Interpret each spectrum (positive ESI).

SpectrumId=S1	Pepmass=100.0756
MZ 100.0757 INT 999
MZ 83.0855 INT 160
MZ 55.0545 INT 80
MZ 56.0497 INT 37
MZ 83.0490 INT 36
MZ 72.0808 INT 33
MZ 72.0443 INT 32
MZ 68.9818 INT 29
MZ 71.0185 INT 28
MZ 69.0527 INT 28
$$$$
The ion is C5H10NO+. RT 576 s.

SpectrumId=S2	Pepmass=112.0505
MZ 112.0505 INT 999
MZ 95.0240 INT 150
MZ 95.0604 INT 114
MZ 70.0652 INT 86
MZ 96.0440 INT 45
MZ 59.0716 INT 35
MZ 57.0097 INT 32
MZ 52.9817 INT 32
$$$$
C4H6N3O+; most likely C4H5N3O as [M+H]+. No structure assigned. RT 575 s.

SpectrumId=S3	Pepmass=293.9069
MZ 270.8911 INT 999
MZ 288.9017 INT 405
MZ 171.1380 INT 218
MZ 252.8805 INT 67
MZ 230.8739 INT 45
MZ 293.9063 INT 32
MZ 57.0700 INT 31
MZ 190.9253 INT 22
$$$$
Likely inorganic or metal-containing ion. RT 580 s.

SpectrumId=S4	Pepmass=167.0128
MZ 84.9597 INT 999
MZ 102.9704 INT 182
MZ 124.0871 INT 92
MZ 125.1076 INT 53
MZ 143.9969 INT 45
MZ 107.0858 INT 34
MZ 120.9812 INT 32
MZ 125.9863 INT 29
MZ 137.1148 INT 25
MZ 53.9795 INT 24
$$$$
Likely inorganic or metal-containing ion. RT 574 s.

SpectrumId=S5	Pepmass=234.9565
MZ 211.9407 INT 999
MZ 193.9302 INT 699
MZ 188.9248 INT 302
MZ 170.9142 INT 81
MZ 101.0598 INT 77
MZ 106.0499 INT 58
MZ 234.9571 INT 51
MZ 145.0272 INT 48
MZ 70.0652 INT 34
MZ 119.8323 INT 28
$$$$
Likely inorganic or metal-containing ion. RT 577 s.

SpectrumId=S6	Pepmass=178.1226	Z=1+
MZ 178.1227 INT 999 C11H16NO+ precursor
MZ 119.0492 INT 469 C8H7O+
MZ 58.0653 INT 135 C3H8N+
MZ 88.0215 INT 88
MZ 172.9524 INT 77
MZ 91.0541 INT 37 C7H7+
MZ 157.1743 INT 34
MZ 162.1615 INT 33
MZ 80.9495 INT 33
MZ 68.9341 INT 32
$$$$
Ion formula probably C11H16NO+. This spectrum alone may not be enough to confirm it. RT 584 s.
Structure candidates for C11H16NO [M]+, most likely first: 0.28 trimethyl(phenacyl)azanium, C[N+](C)(C)CC(=O)c1ccccc1; 0.17 (2-formylphenyl)methyl-trimethylazanium, C[N+](C)(C)Cc1ccccc1C=O; 0.05 (3-formylphenyl)methyl-trimethylazanium, C[N+](C)(C)Cc1cccc(C=O)c1; 0.04 [(E)-2-(4-hydroxyphenyl)ethenyl]-trimethylazanium, C[N+](C)(C)C=Cc1ccc(O)cc1; 0.46 something else

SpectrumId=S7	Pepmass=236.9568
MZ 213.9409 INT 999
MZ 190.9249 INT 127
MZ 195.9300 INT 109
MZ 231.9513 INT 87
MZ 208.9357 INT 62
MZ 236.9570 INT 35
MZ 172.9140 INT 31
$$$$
Likely inorganic or metal-containing ion. RT 576 s.

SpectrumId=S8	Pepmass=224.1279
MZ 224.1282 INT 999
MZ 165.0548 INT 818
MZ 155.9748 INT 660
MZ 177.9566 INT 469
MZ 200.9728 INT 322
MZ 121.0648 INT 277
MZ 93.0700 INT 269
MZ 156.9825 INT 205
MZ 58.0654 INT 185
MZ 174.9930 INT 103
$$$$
Ion formula probably C12H18NO3+. RT 583 s.

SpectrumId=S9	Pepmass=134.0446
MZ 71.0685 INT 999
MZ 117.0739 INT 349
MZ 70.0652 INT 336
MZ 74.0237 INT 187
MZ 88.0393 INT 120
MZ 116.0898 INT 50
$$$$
Best structure, with high confidence: Aspartic acid, NC(CC(=O)O)C(=O)O (C4H7NO4, [M+H]+). Much of the strong signal is not assigned to this ion. RT 574 s.

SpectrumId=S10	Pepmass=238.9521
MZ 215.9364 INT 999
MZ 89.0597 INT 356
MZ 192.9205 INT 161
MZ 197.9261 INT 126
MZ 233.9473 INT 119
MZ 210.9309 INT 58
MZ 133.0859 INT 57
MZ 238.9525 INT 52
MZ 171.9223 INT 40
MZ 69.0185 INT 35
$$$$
Likely inorganic or metal-containing ion. RT 582 s.

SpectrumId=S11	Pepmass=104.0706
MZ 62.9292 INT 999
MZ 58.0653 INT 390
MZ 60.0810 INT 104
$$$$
C4H10NO2+; most likely C4H9NO2 as [M+H]+. No structure assigned. Much of the strong signal is not assigned to this ion. RT 584 s.

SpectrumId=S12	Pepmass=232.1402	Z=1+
MZ 232.1403 INT 999 C8H18N5O3+ precursor
MZ 175.1188 INT 316 C6H15N4O2+
MZ 158.0925 INT 302 C6H12N3O2+
MZ 100.0505 INT 282 C3H6N3O+
MZ 70.0651 INT 267 C4H8N+
MZ 215.1138 INT 248 C8H15N4O3+
MZ 116.0706 INT 227 C5H10NO2+
MZ 172.1082 INT 226 C7H14N3O2+
MZ 173.0924 INT 189 C7H13N2O3+
MZ 115.0864 INT 120 C5H11N2O+
$$$$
[M+H]+ of C8H17N5O3; a weak lead is Gly-Arg, N=C(N)NCCCC(NC(=O)CN)C(=O)O or something close to it. Likely class: Carboxylic acids and derivatives. RT 581 s.
Structure candidates for C8H17N5O3 [M+H]+, most likely first: 0.62 Gly-Arg, N=C(N)NCCCC(NC(=O)CN)C(=O)O; 0.03 Arginylglycine, N=C(N)NCCCC(N)C(=O)NCC(=O)O; 0.35 something else

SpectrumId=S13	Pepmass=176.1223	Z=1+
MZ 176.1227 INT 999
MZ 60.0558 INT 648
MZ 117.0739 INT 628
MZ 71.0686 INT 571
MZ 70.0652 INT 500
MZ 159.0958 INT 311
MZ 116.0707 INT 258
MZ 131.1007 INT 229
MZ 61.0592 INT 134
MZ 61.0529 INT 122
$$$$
Losses from the precursor: NH3 to 159.0958, CH3NO to 131.1007. Fragments with one fitting formula: 70.0652 C4H8N+. No formula scored well. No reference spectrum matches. RT 574 s.

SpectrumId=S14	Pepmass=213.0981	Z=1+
MZ 156.0768 INT 999 C6H10N3O2+
MZ 110.0713 INT 589 C5H8N3+
MZ 167.0926 INT 308 C7H11N4O+
MZ 88.0758 INT 237 C4H10NO+
MZ 122.0711 INT 207 C6H8N3+
MZ 195.0875 INT 204 C8H11N4O2+
MZ 189.9409 INT 175
MZ 178.0612 INT 160 C8H8N3O2+
MZ 213.0982 INT 148 C8H13N4O3+ precursor
MZ 150.0665 INT 84 C7H8N3O+
$$$$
Likely Gly-his, NCC(=O)NC(Cc1cnc[nH]1)C(=O)O or a close isomer (C8H12N4O3, [M+H]+). Likely class: Carboxylic acids and derivatives. RT 581 s.
Structure candidates for C8H12N4O3 [M+H]+, most likely first: 0.72 Gly-his, NCC(=O)NC(Cc1cnc[nH]1)C(=O)O; 0.28 something else

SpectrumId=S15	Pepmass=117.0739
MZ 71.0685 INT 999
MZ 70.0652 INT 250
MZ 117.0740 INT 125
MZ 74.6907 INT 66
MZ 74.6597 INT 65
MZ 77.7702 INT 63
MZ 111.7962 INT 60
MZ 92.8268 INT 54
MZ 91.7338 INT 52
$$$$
The ion is C5H10NO2+. The selected precursor is its M+1 isotope peak. RT 579 s.

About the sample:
Sample origin: Komagataella phaffii
Acquired on: Q Exactive HF
Method: HILIC BEH Amide, positive mode, Q Exactive HF, ddMS2
Data set: Komagataella phaffii metabolites BEH Amide 10mM HCOONH4 17min
